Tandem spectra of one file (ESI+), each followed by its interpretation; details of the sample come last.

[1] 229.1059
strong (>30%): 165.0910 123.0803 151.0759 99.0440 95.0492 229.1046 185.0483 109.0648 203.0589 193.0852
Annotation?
Likely formula C11H16O5 ([M+H]+, ion C11H17O5+). Observed at 1.2 min.
Annotated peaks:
- m/z 95.0492 C6H7O+
- m/z 99.0440 C5H7O2+
- m/z 109.0648 C7H9O+
- m/z 151.0759 C9H11O2+
- m/z 165.0910 C10H13O2+
- m/z 193.0852 C11H13O3+
- m/z 229.1046 C11H17O5+ (precursor)

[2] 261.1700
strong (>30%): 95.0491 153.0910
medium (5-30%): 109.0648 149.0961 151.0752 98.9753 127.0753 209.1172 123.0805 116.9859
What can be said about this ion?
Tentative composition C13H25O5+. Observed at 1.3 min.
Annotated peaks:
- m/z 95.0491 C6H7O+
- m/z 109.0648 C7H9O+
- m/z 127.0753 C7H11O2+
- m/z 209.1172 C12H17O3+

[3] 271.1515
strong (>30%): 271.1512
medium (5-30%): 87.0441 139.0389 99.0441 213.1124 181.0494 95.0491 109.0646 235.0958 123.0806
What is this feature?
Small ions: 87.0441 C4H7O2+. Observed at 1.2 min.

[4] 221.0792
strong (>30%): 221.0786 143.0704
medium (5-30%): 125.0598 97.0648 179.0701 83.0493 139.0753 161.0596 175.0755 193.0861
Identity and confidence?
Tentative composition C10H14NaO4+. Observed at 1.2 min.
Annotated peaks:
- m/z 83.0493 C5H7O+
- m/z 97.0648 C6H9O+
- m/z 125.0598 C7H9O2+
- m/z 139.0753 C8H11O2+
- m/z 143.0704 C7H11O3+
- m/z 161.0596 C10H9O2+
- m/z 179.0701 C10H11O3+
- m/z 221.0786 C10H14NaO4+ (precursor)
Possible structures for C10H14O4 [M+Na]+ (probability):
- 3,4-diacetylhexane-2,5-dione, CC(=O)C(C(C)=O)C(C(C)=O)C(C)=O, p=0.10
- something else, p=0.90

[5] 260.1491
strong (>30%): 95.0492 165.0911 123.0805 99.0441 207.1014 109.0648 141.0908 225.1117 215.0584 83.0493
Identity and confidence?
Likely formula C12H18O5 ([M+NH4]+, ion C12H22NO5+). Observed at 1.1 min.
Annotated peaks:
- m/z 83.0493 C5H7O+
- m/z 95.0492 C6H7O+
- m/z 99.0441 C5H7O2+
- m/z 109.0648 C7H9O+
- m/z 141.0908 C8H13O2+
- m/z 165.0911 C10H13O2+
- m/z 207.1014 C12H15O3+
- m/z 225.1117 C12H17O4+

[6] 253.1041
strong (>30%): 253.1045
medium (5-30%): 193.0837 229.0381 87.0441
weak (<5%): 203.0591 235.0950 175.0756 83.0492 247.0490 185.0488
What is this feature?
Tentative composition C11H18NaO5+. Observed at 1.2 min.
Annotated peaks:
- m/z 83.0492 C5H7O+
- m/z 87.0441 C4H7O2+
- m/z 175.0756 C11H11O2+
- m/z 193.0837 C9H14NaO3+
- m/z 235.0950 C11H16NaO4+
- m/z 253.1045 C11H18NaO5+ (precursor)

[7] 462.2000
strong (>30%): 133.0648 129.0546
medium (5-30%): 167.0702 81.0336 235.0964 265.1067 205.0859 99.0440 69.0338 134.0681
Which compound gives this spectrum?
Likely formula C20H28O11 ([M+NH4]+, ion C20H32NO11+). Observed at 1.3 min.
Annotated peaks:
- m/z 69.0338 C4H5O+
- m/z 81.0336 C5H5O+
- m/z 99.0440 C5H7O2+
- m/z 129.0546 C6H9O3+
- m/z 133.0648 C9H9O+
- m/z 167.0702 C9H11O3+
- m/z 205.0859 C12H13O3+
- m/z 235.0964 C13H15O4+
- m/z 265.1067 C14H17O5+

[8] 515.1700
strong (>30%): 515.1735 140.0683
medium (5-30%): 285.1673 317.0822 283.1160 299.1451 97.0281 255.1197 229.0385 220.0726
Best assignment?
Tentative composition C21H32NaO13+. This scan alone may not settle the call. Observed at 1.2 min.

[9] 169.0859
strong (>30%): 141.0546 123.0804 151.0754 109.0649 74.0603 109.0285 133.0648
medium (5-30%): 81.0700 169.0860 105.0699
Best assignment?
Likely formula C9H12O3 ([M+H]+, ion C9H13O3+). Observed at 1.2 min.
Annotated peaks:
- m/z 81.0700 C6H9+
- m/z 105.0699 C8H9+
- m/z 109.0285 C6H5O2+
- m/z 109.0649 C7H9O+
- m/z 133.0648 C9H9O+
- m/z 141.0546 C7H9O3+
- m/z 151.0754 C9H11O2+
- m/z 169.0860 C9H13O3+ (precursor)

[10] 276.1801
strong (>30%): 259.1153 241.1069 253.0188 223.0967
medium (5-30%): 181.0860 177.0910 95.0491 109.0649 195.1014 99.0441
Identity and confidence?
Tentative composition C13H26NO5+. Another ion of the same compound would help confirm this. Observed at 1.2 min.

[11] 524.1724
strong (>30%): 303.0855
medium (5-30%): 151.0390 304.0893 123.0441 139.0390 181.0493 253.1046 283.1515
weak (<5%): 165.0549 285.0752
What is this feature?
Tentative composition C24H30NO12+. This scan alone may not settle the call. Observed at 1.3 min.
Annotated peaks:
- m/z 123.0441 C7H7O2+
- m/z 139.0390 C7H7O3+
- m/z 151.0390 C8H7O3+
- m/z 165.0549 C9H9O3+
- m/z 181.0493 C9H9O4+
- m/z 303.0855 C16H15O6+

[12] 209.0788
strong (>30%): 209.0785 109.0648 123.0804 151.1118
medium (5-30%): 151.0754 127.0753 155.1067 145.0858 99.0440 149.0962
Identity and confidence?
Likely formula C9H14O4 ([M+Na]+, ion C9H14NaO4+). Another ion of the same compound would help confirm this. Observed at 1.1 min.
Annotated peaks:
- m/z 99.0440 C5H7O2+
- m/z 109.0648 C7H9O+
- m/z 127.0753 C7H11O2+
- m/z 145.0858 C7H13O3+
- m/z 151.0754 C9H11O2+
- m/z 209.0785 C9H14NaO4+ (precursor)

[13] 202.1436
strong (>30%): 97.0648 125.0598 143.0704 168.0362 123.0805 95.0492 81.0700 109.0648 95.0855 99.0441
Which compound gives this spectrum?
Likely formula C10H16O3 ([M+NH4]+, ion C10H20NO3+). Observed at 1.2 min.
Annotated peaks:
- m/z 81.0700 C6H9+
- m/z 95.0492 C6H7O+
- m/z 95.0855 C7H11+
- m/z 97.0648 C6H9O+
- m/z 99.0441 C5H7O2+
- m/z 109.0648 C7H9O+
- m/z 125.0598 C7H9O2+
- m/z 143.0704 C7H11O3+

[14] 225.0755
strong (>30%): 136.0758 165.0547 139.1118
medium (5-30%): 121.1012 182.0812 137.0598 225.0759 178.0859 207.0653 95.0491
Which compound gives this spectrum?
Tentative composition C11H13O5+. Observed at 1.1 min.
Annotated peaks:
- m/z 95.0491 C6H7O+
- m/z 137.0598 C8H9O2+
- m/z 165.0547 C9H9O3+
- m/z 207.0653 C11H11O4+
- m/z 225.0759 C11H13O5+ (precursor)

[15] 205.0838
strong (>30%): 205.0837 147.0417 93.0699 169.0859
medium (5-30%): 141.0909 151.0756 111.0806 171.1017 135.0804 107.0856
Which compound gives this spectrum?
Tentative composition C10H14NaO3+. This scan alone may not settle the call. Observed at 1.2 min.
Annotated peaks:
- m/z 93.0699 C7H9+
- m/z 107.0856 C8H11+
- m/z 111.0806 C7H11O+
- m/z 141.0909 C8H13O2+
- m/z 147.0417 C7H8NaO2+
- m/z 151.0756 C9H11O2+
- m/z 169.0859 C9H13O3+
- m/z 205.0837 C10H14NaO3+ (precursor)

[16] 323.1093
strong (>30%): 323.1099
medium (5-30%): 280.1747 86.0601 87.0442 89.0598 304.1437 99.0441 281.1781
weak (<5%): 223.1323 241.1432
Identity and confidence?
Small ions: 89.0598 C4H9O2+, 87.0442 C4H7O2+, 86.0601 C4H8NO+. Observed at 1.1 min.

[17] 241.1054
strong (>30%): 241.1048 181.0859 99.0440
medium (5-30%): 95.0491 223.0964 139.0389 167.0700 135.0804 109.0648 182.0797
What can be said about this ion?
Ranked ion formulas (unconfirmed): C12H17O5+, score 0.83. The first would be C12H16O5 as [M+H]+. Assuming C12H17O5+: fragment formulas: 223.0964 C12H15O4+, 181.0859 C10H13O3+, 167.0700 C9H11O3+, 139.0389 C7H7O3+, 109.0648 C7H9O+, 99.0440 C5H7O2+, 95.0491 C6H7O+. Observed at 1.3 min.

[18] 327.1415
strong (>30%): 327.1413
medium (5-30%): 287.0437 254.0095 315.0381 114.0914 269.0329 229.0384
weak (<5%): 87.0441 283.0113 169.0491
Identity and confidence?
Small ions: 87.0441 C4H7O2+. Observed at 1.2 min.

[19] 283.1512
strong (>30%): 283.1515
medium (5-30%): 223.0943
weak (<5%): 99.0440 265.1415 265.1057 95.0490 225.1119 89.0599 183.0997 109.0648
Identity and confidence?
Likely formula C13H24O5 ([M+Na]+, ion C13H24NaO5+). Observed at 1.2 min.
Annotated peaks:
- m/z 89.0599 C4H9O2+
- m/z 95.0490 C6H7O+
- m/z 99.0440 C5H7O2+
- m/z 109.0648 C7H9O+
- m/z 183.0997 C8H16NaO3+
- m/z 223.0943 C10H16NaO4+
- m/z 265.1415 C13H22NaO4+
- m/z 283.1515 C13H24NaO5+ (precursor)

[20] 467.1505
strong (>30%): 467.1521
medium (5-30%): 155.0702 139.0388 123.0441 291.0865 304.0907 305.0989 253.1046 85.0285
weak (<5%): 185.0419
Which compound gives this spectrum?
Tentative composition C20H28NaO11+. This scan alone may not settle the call. Observed at 1.3 min.
Annotated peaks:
- m/z 85.0285 C4H5O2+
- m/z 123.0441 C7H7O2+
- m/z 139.0388 C7H7O3+
- m/z 155.0702 C8H11O3+
- m/z 185.0419 C6H10NaO5+
- m/z 253.1046 C11H18NaO5+
- m/z 291.0865 C15H15O6+
- m/z 304.0907 C14H17NaO6+•
- m/z 305.0989 C14H18NaO6+
- m/z 467.1521 C20H28NaO11+ (precursor)
Possible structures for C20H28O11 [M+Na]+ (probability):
- C=CC1C(OC2OC(CO)C(O)C(O)C2O)OC=C(C(=O)OC)C1C=CCC(=O)OC, p=0.13
- something else, p=0.87

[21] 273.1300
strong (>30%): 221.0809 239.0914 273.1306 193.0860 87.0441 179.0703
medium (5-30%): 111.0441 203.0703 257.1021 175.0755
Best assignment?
Tentative composition C11H22NaO6+. This scan alone may not settle the call. Observed at 1.2 min.

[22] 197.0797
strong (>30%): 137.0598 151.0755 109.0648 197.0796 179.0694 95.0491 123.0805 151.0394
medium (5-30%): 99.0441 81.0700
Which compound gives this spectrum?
Likely formula C8H14O4 ([M+Na]+, ion C8H14NaO4+). Observed at 1.1 min.
Annotated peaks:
- m/z 81.0700 C6H9+
- m/z 95.0491 C6H7O+
- m/z 99.0441 C5H7O2+
- m/z 109.0648 C7H9O+
- m/z 137.0598 C8H9O2+
- m/z 197.0796 C8H14NaO4+ (precursor)

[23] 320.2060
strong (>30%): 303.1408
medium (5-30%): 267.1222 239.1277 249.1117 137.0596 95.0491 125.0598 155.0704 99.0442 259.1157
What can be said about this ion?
Tentative composition C15H30NO6+. Another ion of the same compound would help confirm this. Much of the strong signal is not assigned to this ion. Observed at 1.2 min.

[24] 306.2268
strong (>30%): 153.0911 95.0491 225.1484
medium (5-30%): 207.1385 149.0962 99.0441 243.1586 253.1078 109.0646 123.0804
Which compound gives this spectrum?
Tentative composition C15H32NO5+. Observed at 1.3 min.
Annotated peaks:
- m/z 95.0491 C6H7O+
- m/z 99.0441 C5H7O2+
- m/z 109.0646 C7H9O+
- m/z 153.0911 C9H13O2+
- m/z 207.1385 C13H19O2+
- m/z 225.1484 C13H21O3+
- m/z 243.1586 C13H23O4+

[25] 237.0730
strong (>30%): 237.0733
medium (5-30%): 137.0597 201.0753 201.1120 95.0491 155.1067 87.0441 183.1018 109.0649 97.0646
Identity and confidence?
Likely formula C10H14O5 ([M+Na]+, ion C10H14NaO5+). Observed at 1.1 min.
Annotated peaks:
- m/z 87.0441 C4H7O2+
- m/z 95.0491 C6H7O+
- m/z 97.0646 C6H9O+
- m/z 109.0649 C7H9O+
- m/z 137.0597 C8H9O2+
- m/z 201.0753 C9H13O5+
- m/z 237.0733 C10H14NaO5+ (precursor)

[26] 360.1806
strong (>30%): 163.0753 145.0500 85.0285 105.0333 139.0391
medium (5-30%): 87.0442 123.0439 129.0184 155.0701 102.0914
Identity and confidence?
Tentative composition C20H26NO5+. Observed at 1.3 min.
Annotated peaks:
- m/z 85.0285 C4H5O2+
- m/z 87.0442 C4H7O2+
- m/z 102.0914 C5H12NO+
- m/z 105.0333 C7H5O+
- m/z 123.0439 C7H7O2+
- m/z 129.0184 C5H5O4+
- m/z 139.0391 C7H7O3+
- m/z 145.0500 C6H9O4+
- m/z 155.0701 C8H11O3+
- m/z 163.0753 C10H11O2+
Possible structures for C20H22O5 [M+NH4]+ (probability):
- Di(propylene glycol) dibenzoate, CC(COCC(C)OC(=O)c1ccccc1)OC(=O)c1ccccc1, p=0.14
- something else, p=0.86

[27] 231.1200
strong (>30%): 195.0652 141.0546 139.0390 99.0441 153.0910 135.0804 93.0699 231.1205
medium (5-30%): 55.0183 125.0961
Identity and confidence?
Small ions: 93.0699 C7H9+. Observed at 1.3 min.

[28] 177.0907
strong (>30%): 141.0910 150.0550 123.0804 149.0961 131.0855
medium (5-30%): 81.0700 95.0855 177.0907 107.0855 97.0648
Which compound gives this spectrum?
Composition C11H13O2+; not identified further. Observed at 1.2 min.
Annotated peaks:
- m/z 81.0700 C6H9+
- m/z 95.0855 C7H11+
- m/z 97.0648 C6H9O+
- m/z 107.0855 C8H11+
- m/z 131.0855 C10H11+
- m/z 177.0907 C11H13O2+ (precursor)

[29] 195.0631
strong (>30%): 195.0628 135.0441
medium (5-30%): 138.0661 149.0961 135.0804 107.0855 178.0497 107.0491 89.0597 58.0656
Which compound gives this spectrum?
Tentative composition C8H12NaO4+. This scan alone may not settle the call. Observed at 1.1 min.
Annotated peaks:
- m/z 89.0597 C4H9O2+
- m/z 107.0491 C7H7O+
- m/z 135.0441 C8H7O2+
- m/z 195.0628 C8H12NaO4+ (precursor)

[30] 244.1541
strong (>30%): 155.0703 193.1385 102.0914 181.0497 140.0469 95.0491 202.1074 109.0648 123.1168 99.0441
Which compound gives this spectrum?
Tentative composition C12H22NO4+. Observed at 1.2 min.
Annotated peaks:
- m/z 95.0491 C6H7O+
- m/z 99.0441 C5H7O2+
- m/z 109.0648 C7H9O+
- m/z 123.1168 C9H15+
- m/z 140.0469 C7H8O3+•
- m/z 155.0703 C8H11O3+
- m/z 202.1074 C9H16NO4+

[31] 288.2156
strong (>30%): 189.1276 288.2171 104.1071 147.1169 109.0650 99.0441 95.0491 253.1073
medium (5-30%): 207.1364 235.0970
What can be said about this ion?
Tentative composition C15H30NO4+. This scan alone may not settle the call. Observed at 1.2 min.
Annotated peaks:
- m/z 95.0491 C6H7O+
- m/z 99.0441 C5H7O2+
- m/z 104.1071 C5H14NO+
- m/z 109.0650 C7H9O+
- m/z 147.1169 C11H15+
- m/z 189.1276 C13H17O+
- m/z 288.2171 C15H30NO4+ (precursor)

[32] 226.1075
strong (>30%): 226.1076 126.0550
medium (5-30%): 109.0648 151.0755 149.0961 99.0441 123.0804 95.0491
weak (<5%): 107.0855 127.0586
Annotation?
Likely formula C11H15NO4 ([M+H]+, ion C11H16NO4+). This scan alone may not settle the call. Observed at 1.3 min.
Annotated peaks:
- m/z 95.0491 C6H7O+
- m/z 99.0441 C5H7O2+
- m/z 107.0855 C8H11+
- m/z 109.0648 C7H9O+
- m/z 126.0550 C6H8NO2+
- m/z 151.0755 C9H11O2+
- m/z 226.1076 C11H16NO4+ (precursor)

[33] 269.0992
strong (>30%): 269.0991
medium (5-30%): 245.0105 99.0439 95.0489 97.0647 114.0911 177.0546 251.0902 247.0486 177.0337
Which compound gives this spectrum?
Tentative composition C11H18NaO6+. Another ion of the same compound would help confirm this. Observed at 1.1 min.
Annotated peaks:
- m/z 95.0489 C6H7O+
- m/z 97.0647 C6H9O+
- m/z 99.0439 C5H7O2+
- m/z 177.0546 C10H9O3+
- m/z 251.0902 C11H16NaO5+
- m/z 269.0991 C11H18NaO6+ (precursor)

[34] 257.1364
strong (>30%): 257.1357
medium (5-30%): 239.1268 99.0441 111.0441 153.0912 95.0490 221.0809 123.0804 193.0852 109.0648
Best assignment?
Neutral losses: H2O to 239.1268. Observed at 1.2 min.

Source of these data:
Source: Homo sapiens
Mass spectrometer: Q Exactive
Sample metadata: method: C18 reverse phase, positive ESI, Q Exactive; material: oral cavity swab; extract: ethanol-water (9:1); time: day 1
Tags: SEED, untargeted metabolomics, fecal
MassIVE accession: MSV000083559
